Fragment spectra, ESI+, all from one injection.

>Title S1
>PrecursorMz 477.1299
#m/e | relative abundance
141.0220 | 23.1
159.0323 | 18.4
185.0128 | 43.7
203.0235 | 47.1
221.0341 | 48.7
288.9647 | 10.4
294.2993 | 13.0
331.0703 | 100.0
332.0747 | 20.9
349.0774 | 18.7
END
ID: Reads as metal adduct ion. A better scan would help confirm this. (p = 0.71). Elutes at 1.2 min.

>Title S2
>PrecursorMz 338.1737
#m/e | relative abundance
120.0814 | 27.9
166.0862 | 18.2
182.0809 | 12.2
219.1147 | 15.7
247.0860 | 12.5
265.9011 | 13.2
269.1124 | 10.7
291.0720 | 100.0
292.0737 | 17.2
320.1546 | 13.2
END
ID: Ion formula probably C21H24NO3+. This spectrum alone may not be enough to confirm it. Some main peaks are unassigned, so the spectrum may be mixed. Elutes at 1.9 min.

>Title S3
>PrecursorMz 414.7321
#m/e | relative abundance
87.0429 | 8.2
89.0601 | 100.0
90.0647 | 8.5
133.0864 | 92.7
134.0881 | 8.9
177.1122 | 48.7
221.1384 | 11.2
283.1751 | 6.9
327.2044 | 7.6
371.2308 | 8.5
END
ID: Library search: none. No confident formula. Small ions: 133.0864 C6H13O3+, 89.0601 C4H9O2+, 87.0429 C4H7O2+. Possible markers: 133.0864 (polyethylene glycol unit), 89.0601 (polyethylene glycol unit). Elutes at 2.6 min.

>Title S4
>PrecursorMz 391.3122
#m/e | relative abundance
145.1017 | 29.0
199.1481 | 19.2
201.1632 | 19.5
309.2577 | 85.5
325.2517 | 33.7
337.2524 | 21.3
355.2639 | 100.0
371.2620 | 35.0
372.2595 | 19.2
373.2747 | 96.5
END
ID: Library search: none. No confident formula. Small ions: 145.1017 C11H13+. Elutes at 5.1 min.

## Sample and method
Organism or sample type: Homo sapiens
Acquired on: maXis
Study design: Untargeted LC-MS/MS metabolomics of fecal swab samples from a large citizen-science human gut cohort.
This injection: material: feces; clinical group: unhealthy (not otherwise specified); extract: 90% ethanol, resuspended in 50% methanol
Study: AmericanGut3K dataset
Keywords: Fecal
